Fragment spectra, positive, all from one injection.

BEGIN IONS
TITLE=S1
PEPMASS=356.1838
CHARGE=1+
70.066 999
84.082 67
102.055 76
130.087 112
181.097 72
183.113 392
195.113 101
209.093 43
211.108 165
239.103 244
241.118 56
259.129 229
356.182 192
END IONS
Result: Fragments with one fitting formula: 102.055 C4H8NO2+, 84.082 C5H10N+, 70.066 C4H8N+. Possible markers: 70.066 (proline immonium). RT 4.7 min.

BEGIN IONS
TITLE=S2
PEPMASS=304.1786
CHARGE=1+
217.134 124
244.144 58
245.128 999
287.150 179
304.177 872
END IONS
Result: Not annotated. RT 4.7 min.

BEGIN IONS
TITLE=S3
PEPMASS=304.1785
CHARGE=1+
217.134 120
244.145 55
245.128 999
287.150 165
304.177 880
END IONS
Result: No confident match or formula. RT 4.7 min.

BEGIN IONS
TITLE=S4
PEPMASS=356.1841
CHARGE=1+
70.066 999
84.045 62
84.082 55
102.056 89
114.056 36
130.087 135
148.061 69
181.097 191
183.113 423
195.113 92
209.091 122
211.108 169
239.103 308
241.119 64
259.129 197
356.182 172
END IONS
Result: Fragments with one fitting formula: 102.056 C4H8NO2+, 84.082 C5H10N+, 84.045 C4H6NO+, 70.066 C4H8N+. Possible markers: 70.066 (proline immonium). RT 4.7 min.

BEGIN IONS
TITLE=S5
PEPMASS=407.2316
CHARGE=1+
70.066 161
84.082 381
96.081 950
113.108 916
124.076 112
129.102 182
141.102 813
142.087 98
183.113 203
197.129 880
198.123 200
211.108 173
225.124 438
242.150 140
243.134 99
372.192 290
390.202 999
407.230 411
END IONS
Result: Fragments with one fitting formula: 113.108 C6H13N2+, 96.081 C6H10N+, 84.082 C5H10N+, 70.066 C4H8N+. Possible markers: 84.082 (lysine or pipecolate immonium), 70.066 (proline immonium). RT 4.7 min.

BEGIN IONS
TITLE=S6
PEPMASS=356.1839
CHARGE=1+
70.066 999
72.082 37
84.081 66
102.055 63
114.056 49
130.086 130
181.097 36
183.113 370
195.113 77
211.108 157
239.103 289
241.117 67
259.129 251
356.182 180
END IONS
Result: Fragments with one fitting formula: 102.055 C4H8NO2+, 84.081 C5H10N+, 70.066 C4H8N+. Possible markers: 70.066 (proline immonium). RT 4.7 min.

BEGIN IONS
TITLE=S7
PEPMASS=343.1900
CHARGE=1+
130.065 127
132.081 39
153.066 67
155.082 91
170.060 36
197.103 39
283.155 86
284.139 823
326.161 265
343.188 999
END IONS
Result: No annotation. RT 4.7 min.

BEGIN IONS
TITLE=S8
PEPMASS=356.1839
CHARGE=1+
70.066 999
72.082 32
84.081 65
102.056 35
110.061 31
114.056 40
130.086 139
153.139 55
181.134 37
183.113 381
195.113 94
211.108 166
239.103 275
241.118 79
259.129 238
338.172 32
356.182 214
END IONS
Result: Fragments with one fitting formula: 84.081 C5H10N+, 70.066 C4H8N+. Possible markers: 70.066 (proline immonium). RT 4.6 min.

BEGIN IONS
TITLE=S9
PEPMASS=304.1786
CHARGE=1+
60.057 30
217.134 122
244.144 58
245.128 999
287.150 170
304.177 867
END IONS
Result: No confident match or formula. RT 4.6 min.

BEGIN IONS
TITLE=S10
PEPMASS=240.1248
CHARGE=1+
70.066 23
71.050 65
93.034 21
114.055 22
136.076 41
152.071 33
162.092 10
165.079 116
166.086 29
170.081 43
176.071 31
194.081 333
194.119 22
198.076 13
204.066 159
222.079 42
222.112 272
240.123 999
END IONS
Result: Fragments with one fitting formula: 70.066 C4H8N+. RT 4.7 min.

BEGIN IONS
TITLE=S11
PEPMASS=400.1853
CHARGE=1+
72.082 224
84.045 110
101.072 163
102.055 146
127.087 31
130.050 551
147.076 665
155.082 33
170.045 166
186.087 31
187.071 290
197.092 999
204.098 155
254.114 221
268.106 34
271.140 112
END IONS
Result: Fragments with one fitting formula: 102.055 C4H8NO2+, 101.072 C4H9N2O+, 84.045 C4H6NO+, 72.082 C4H10N+. RT 4.7 min.

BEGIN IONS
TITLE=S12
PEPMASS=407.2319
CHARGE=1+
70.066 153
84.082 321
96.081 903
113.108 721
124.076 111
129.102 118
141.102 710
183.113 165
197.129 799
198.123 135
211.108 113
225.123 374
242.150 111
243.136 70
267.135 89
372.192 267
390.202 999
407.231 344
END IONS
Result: Fragments with one fitting formula: 113.108 C6H13N2+, 96.081 C6H10N+, 84.082 C5H10N+, 70.066 C4H8N+. Possible markers: 84.082 (lysine or pipecolate immonium), 70.066 (proline immonium). RT 4.7 min.

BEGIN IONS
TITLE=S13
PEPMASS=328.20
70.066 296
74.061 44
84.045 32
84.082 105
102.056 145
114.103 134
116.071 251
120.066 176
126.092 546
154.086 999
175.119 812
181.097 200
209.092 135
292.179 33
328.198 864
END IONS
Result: Fragments with one fitting formula: 120.066 C4H10NO3+, 116.071 C5H10NO2+, 102.056 C4H8NO2+, 84.082 C5H10N+, 70.066 C4H8N+. Possible markers: 70.066 (proline immonium). RT 4.8 min.

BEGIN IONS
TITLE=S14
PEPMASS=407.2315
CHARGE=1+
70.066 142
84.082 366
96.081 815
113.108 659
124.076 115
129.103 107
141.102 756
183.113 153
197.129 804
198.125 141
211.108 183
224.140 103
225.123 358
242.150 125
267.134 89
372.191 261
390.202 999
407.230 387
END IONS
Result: Fragments with one fitting formula: 113.108 C6H13N2+, 96.081 C6H10N+, 84.082 C5H10N+, 70.066 C4H8N+. Possible markers: 84.082 (lysine or pipecolate immonium). RT 4.7 min.

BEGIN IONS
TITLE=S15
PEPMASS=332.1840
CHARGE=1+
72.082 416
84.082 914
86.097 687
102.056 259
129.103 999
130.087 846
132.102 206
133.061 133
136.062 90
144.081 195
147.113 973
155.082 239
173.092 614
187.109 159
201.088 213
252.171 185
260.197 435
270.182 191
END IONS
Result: Fragments with one fitting formula: 102.056 C4H8NO2+, 86.097 C5H12N+, 84.082 C5H10N+, 72.082 C4H10N+. Possible markers: 86.097 (leucine or isoleucine immonium), 84.082 (lysine or pipecolate immonium). RT 4.7 min.

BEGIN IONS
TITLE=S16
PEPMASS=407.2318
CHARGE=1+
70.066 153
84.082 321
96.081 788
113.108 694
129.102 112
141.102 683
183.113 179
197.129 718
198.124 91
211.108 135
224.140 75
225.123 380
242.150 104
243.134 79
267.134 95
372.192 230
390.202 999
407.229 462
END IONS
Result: Fragments with one fitting formula: 113.108 C6H13N2+, 96.081 C6H10N+, 84.082 C5H10N+, 70.066 C4H8N+. Possible markers: 84.082 (lysine or pipecolate immonium), 70.066 (proline immonium). RT 4.7 min.

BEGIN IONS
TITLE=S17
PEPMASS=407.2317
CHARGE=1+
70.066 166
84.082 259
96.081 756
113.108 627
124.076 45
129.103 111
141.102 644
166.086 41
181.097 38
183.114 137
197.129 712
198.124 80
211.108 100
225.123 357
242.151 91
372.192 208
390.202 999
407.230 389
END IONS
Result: Fragments with one fitting formula: 113.108 C6H13N2+, 96.081 C6H10N+, 84.082 C5H10N+, 70.066 C4H8N+. Possible markers: 84.082 (lysine or pipecolate immonium), 70.066 (proline immonium). RT 4.6 min.

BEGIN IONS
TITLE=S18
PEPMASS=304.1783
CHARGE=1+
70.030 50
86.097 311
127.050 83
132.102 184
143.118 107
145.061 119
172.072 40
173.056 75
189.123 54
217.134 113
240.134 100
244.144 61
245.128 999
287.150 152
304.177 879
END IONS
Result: Fragments with one fitting formula: 86.097 C5H12N+. Possible markers: 86.097 (leucine or isoleucine immonium). RT 4.8 min.

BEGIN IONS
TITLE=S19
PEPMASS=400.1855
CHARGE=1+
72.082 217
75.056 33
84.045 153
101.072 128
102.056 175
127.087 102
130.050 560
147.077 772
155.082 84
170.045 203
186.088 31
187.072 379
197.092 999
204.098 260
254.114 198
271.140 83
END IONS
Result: Fragments with one fitting formula: 102.056 C4H8NO2+, 101.072 C4H9N2O+, 84.045 C4H6NO+, 72.082 C4H10N+. Possible markers: 84.045 (glutamate or glutamine fragment). RT 4.6 min.

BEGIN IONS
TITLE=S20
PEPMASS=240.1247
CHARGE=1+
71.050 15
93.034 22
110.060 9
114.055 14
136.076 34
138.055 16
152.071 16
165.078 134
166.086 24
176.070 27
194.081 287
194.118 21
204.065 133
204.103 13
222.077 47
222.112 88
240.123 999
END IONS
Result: Unknown. RT 4.7 min.

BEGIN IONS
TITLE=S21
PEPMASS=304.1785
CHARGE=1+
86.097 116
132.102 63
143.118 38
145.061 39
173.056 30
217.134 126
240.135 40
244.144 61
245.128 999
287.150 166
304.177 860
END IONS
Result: Fragments with one fitting formula: 86.097 C5H12N+. RT 4.7 min.

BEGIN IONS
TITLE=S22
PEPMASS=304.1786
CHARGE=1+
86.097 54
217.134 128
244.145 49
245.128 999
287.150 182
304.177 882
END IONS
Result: Fragments with one fitting formula: 86.097 C5H12N+. RT 4.7 min.

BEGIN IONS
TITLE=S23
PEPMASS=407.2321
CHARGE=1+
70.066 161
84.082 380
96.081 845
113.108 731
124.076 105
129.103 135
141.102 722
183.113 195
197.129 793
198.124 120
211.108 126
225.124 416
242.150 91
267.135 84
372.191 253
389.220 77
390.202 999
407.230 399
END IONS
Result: Fragments with one fitting formula: 113.108 C6H13N2+, 96.081 C6H10N+, 84.082 C5H10N+, 70.066 C4H8N+. Possible markers: 84.082 (lysine or pipecolate immonium), 70.066 (proline immonium). RT 4.8 min.

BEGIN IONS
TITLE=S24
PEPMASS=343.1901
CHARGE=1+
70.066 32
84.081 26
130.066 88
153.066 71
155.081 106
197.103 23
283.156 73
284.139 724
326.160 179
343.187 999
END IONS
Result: No annotation. RT 4.7 min.

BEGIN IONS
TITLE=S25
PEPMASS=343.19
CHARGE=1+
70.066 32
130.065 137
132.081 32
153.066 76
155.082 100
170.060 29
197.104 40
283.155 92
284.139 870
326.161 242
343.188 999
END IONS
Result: Not annotated. RT 4.6 min.

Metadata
Source: Streptomyces coelicolor
MS platform: Diones UltiMate 3000
Preparation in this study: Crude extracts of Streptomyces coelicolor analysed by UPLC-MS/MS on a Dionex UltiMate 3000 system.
Project: Streptomyces data August 2019
